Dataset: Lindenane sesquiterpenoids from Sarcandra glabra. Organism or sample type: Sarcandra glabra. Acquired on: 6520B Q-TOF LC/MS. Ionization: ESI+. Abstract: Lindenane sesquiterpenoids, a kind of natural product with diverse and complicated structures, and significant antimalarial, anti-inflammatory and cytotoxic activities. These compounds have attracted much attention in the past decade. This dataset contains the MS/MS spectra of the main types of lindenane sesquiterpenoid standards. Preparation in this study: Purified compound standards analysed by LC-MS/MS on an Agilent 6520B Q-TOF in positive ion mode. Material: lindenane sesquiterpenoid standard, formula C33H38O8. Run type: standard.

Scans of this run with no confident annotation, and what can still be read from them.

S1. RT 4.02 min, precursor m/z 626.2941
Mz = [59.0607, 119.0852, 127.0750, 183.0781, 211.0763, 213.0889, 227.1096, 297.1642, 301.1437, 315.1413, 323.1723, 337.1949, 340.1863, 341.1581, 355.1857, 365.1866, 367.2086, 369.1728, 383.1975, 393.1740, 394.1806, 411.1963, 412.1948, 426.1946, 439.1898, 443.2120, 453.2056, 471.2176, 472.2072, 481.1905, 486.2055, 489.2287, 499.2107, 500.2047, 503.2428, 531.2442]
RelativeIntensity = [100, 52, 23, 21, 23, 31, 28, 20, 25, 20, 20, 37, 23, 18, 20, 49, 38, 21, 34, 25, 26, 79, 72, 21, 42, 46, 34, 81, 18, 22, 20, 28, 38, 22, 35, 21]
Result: By mass alone: 119.0852 C9H11+, 59.0607 C2H7N2+.

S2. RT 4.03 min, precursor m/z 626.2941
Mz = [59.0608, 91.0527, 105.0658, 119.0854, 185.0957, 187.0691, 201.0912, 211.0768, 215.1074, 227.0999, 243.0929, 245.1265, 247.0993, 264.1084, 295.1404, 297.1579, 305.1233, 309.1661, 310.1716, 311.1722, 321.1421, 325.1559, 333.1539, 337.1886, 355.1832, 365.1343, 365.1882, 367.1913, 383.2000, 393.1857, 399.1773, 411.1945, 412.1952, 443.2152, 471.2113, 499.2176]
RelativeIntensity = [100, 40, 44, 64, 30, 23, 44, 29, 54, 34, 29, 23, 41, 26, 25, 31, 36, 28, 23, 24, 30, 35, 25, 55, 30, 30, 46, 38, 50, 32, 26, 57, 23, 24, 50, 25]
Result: By mass alone: 119.0854 C9H11+, 59.0608 C2H7N2+.

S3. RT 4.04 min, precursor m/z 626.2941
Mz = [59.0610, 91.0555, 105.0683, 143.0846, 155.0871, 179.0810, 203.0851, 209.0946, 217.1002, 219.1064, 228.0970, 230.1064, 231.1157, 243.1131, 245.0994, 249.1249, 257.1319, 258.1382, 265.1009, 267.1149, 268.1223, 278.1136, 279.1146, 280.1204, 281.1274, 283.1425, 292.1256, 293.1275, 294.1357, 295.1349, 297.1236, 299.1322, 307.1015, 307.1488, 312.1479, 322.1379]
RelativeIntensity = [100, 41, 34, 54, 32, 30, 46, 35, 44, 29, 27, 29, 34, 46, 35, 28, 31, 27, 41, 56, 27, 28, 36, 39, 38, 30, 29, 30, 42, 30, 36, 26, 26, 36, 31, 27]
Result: By mass alone: 59.0610 C2H7N2+.

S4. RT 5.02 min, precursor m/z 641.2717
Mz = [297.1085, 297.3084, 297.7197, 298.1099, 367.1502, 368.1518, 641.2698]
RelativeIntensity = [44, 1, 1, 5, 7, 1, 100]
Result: C36H42NaO9+; most likely C36H42O9 as [M+Na]+. No structure assigned. Likely class: Prenol lipids. This ion alone may not settle the call. (p = 0.82)

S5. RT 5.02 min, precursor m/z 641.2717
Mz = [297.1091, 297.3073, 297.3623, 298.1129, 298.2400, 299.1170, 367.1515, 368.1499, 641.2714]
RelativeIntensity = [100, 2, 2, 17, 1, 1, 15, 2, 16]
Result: C36H42NaO9+; most likely C36H42O9 as [M+Na]+. No structure assigned. Likely class: Prenol lipids. This ion alone may not settle the call. (p = 0.82)

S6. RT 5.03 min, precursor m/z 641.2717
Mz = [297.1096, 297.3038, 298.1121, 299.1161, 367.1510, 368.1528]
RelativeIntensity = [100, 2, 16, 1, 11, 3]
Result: C36H42NaO9+; most likely C36H42O9 as [M+Na]+. No structure assigned. Likely class: Prenol lipids. This ion alone may not settle the call. (p = 0.82)

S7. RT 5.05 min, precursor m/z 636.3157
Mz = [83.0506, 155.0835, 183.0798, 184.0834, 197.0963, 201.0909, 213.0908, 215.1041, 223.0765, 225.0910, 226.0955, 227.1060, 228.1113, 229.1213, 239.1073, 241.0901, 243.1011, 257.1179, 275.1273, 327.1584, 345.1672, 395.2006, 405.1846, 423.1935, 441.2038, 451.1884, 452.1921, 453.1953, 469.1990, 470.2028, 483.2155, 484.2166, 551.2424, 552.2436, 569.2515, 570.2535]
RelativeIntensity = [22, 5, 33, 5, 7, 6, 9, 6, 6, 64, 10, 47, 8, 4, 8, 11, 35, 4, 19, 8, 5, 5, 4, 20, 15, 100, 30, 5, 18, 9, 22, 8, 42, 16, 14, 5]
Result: C36H46NO9+; most likely C36H42O9 as [M+NH4]+. No structure assigned. Likely class: Prenol lipids. (p = 0.86).
Possible structures for C36H42O9 [M+NH4]+ (probability): CC=C(C)C(=O)OCC1(O)C2CC2C2(C)C1CC1=C(C)C(=O)OC13C1C(=C(C)C(=O)OC)C(=O)C(O)C4(C)C1=C(CC32)C1CC14 (0.18) | CC=C(C)C(=O)OCC1C2CC2C2(C)C1CC1=C(CO)C(=O)OC13C1C(=C(C)C(=O)OC)C(=O)C(O)C4(C)C1=C(CC32)C1CC14 (0.10) | other (0.72)

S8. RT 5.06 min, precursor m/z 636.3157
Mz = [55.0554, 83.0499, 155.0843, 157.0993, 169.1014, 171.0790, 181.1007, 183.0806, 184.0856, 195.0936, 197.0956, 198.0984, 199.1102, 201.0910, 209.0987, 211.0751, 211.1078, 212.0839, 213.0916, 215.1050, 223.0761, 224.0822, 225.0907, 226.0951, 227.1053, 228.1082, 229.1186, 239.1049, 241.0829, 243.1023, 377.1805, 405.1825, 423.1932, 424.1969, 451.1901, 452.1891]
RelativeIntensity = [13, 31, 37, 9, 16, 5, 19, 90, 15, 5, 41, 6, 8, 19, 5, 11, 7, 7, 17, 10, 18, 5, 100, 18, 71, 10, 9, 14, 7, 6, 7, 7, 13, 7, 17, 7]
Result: C36H46NO9+; most likely C36H42O9 as [M+NH4]+. No structure assigned. Likely class: Prenol lipids. (p = 0.85).
Possible structures for C36H42O9 [M+NH4]+ (probability): CC=C(C)C(=O)OCC1(O)C2CC2C2(C)C1CC1=C(C)C(=O)OC13C1C(=C(C)C(=O)OC)C(=O)C(O)C4(C)C1=C(CC32)C1CC14 (0.18) | CC=C(C)C(=O)OCC1C2CC2C2(C)C1CC1=C(CO)C(=O)OC13C1C(=C(C)C(=O)OC)C(=O)C(O)C4(C)C1=C(CC32)C1CC14 (0.10) | other (0.72)

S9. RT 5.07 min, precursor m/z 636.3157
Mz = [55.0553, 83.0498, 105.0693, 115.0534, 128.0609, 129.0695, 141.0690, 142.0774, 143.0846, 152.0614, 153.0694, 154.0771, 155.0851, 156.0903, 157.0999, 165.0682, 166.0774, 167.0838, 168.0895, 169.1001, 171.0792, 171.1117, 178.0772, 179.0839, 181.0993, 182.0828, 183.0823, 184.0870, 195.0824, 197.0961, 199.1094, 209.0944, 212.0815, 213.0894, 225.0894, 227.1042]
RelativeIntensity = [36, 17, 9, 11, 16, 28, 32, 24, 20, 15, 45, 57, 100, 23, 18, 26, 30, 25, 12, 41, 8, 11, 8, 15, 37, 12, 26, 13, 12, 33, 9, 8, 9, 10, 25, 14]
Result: C36H46NO9+; most likely C36H42O9 as [M+NH4]+. No structure assigned. Likely class: Prenol lipids. A better scan would help confirm this. (p = 0.82).
Possible structures for C36H42O9 [M+NH4]+ (probability): CC=C(C)C(=O)OCC1(O)C2CC2C2(C)C1CC1=C(C)C(=O)OC13C1C(=C(C)C(=O)OC)C(=O)C(O)C4(C)C1=C(CC32)C1CC14 (0.15) | CC=C(C)C(=O)OCC1C2CC2C2(C)C1CC1=C(CO)C(=O)OC13C1C(=C(C)C(=O)OC)C(=O)C(O)C4(C)C1=C(CC32)C1CC14 (0.08) | other (0.77)

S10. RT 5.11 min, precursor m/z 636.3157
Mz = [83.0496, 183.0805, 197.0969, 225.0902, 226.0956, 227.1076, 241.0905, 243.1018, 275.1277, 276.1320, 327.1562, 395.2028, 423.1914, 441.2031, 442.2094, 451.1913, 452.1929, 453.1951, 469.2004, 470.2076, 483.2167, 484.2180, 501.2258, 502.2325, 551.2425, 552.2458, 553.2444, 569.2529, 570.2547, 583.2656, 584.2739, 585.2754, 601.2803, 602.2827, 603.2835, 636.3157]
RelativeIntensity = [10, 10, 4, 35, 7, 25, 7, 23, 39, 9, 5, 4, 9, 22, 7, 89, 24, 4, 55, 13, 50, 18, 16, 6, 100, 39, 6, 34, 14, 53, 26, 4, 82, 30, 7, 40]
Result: Mass differences fit H2O + NH3 to 601.2803. C36H46NO9+; most likely C36H42O9 as [M+NH4]+. No structure assigned. Likely class: Prenol lipids. A better scan would help confirm this. (p = 0.82).
Possible structures for C36H42O9 [M+NH4]+ (probability): CC=C(C)C(=O)OCC1(O)C2CC2C2(C)C1CC1=C(C)C(=O)OC13C1C(=C(C)C(=O)OC)C(=O)C(O)C4(C)C1=C(CC32)C1CC14 (0.15) | CC=C(C)C(=O)OCC1C2CC2C2(C)C1CC1=C(CO)C(=O)OC13C1C(=C(C)C(=O)OC)C(=O)C(O)C4(C)C1=C(CC32)C1CC14 (0.08) | other (0.77)

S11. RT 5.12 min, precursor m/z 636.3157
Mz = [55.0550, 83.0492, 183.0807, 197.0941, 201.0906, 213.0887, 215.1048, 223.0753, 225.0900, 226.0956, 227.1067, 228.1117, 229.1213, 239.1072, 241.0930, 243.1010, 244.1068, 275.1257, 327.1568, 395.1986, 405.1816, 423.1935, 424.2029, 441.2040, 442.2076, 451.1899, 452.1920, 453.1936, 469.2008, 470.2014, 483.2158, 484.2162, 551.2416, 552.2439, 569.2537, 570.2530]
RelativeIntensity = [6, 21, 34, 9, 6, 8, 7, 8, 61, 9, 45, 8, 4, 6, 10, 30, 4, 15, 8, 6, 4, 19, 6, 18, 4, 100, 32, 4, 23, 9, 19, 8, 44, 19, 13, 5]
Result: C36H46NO9+; most likely C36H42O9 as [M+NH4]+. No structure assigned. Likely class: Prenol lipids. (p = 0.86).
Possible structures for C36H42O9 [M+NH4]+ (probability): CC=C(C)C(=O)OCC1(O)C2CC2C2(C)C1CC1=C(C)C(=O)OC13C1C(=C(C)C(=O)OC)C(=O)C(O)C4(C)C1=C(CC32)C1CC14 (0.18) | CC=C(C)C(=O)OCC1C2CC2C2(C)C1CC1=C(CO)C(=O)OC13C1C(=C(C)C(=O)OC)C(=O)C(O)C4(C)C1=C(CC32)C1CC14 (0.10) | other (0.72)

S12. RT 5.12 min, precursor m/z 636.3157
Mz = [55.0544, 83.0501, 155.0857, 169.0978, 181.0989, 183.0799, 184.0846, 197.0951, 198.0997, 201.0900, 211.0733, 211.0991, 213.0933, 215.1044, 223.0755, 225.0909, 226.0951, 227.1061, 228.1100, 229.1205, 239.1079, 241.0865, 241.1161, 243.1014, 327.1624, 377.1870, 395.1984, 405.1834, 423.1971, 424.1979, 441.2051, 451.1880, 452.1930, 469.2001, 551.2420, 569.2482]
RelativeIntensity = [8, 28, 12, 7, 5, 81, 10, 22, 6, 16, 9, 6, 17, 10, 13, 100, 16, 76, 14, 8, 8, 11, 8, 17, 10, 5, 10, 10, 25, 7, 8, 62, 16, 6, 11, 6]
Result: C36H46NO9+; most likely C36H42O9 as [M+NH4]+. No structure assigned. Likely class: Prenol lipids. (p = 0.88).
Possible structures for C36H42O9 [M+NH4]+ (probability): CC=C(C)C(=O)OCC1(O)C2CC2C2(C)C1CC1=C(C)C(=O)OC13C1C(=C(C)C(=O)OC)C(=O)C(O)C4(C)C1=C(CC32)C1CC14 (0.18) | CC=C(C)C(=O)OCC1C2CC2C2(C)C1CC1=C(CO)C(=O)OC13C1C(=C(C)C(=O)OC)C(=O)C(O)C4(C)C1=C(CC32)C1CC14 (0.10) | other (0.72)

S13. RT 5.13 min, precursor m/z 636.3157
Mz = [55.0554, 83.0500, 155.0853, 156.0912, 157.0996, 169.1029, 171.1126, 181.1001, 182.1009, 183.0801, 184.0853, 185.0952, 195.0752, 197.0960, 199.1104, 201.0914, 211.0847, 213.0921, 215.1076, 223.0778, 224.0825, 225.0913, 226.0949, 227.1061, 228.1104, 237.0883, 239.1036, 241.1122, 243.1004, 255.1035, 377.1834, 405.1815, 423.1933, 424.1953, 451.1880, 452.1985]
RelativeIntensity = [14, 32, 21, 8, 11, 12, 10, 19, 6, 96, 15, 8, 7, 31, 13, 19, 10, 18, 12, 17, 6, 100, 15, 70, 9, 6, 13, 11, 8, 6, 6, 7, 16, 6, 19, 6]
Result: C36H46NO9+; most likely C36H42O9 as [M+NH4]+. No structure assigned. Likely class: Prenol lipids. (p = 0.85).
Possible structures for C36H42O9 [M+NH4]+ (probability): CC=C(C)C(=O)OCC1(O)C2CC2C2(C)C1CC1=C(C)C(=O)OC13C1C(=C(C)C(=O)OC)C(=O)C(O)C4(C)C1=C(CC32)C1CC14 (0.18) | CC=C(C)C(=O)OCC1C2CC2C2(C)C1CC1=C(CO)C(=O)OC13C1C(=C(C)C(=O)OC)C(=O)C(O)C4(C)C1=C(CC32)C1CC14 (0.10) | other (0.72)

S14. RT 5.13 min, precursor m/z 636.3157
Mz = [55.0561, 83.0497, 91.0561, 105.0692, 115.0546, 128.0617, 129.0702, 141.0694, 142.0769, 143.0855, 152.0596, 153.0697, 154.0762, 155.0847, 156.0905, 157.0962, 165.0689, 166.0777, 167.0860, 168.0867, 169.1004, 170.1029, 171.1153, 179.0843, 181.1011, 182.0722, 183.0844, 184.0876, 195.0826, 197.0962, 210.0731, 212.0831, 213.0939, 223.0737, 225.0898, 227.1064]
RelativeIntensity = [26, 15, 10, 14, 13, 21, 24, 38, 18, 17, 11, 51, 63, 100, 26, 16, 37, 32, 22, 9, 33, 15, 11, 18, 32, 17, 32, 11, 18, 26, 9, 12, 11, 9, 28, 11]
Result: C36H46NO9+; most likely C36H42O9 as [M+NH4]+. No structure assigned. Likely class: Prenol lipids. A better scan would help confirm this. (p = 0.82).
Possible structures for C36H42O9 [M+NH4]+ (probability): CC=C(C)C(=O)OCC1(O)C2CC2C2(C)C1CC1=C(C)C(=O)OC13C1C(=C(C)C(=O)OC)C(=O)C(O)C4(C)C1=C(CC32)C1CC14 (0.15) | CC=C(C)C(=O)OCC1C2CC2C2(C)C1CC1=C(CO)C(=O)OC13C1C(=C(C)C(=O)OC)C(=O)C(O)C4(C)C1=C(CC32)C1CC14 (0.08) | other (0.77)

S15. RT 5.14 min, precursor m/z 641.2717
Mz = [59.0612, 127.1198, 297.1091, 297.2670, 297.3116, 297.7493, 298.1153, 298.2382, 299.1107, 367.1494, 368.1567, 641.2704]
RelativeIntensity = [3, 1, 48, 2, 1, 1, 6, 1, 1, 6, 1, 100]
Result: C36H42NaO9+; most likely C36H42O9 as [M+Na]+. No structure assigned. Likely class: Prenol lipids. This ion alone may not settle the call. (p = 0.82)

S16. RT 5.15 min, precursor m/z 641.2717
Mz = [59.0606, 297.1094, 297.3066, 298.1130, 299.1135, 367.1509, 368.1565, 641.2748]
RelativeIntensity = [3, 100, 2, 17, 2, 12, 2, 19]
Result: C36H42NaO9+; most likely C36H42O9 as [M+Na]+. No structure assigned. Likely class: Prenol lipids. This ion alone may not settle the call. (p = 0.82)
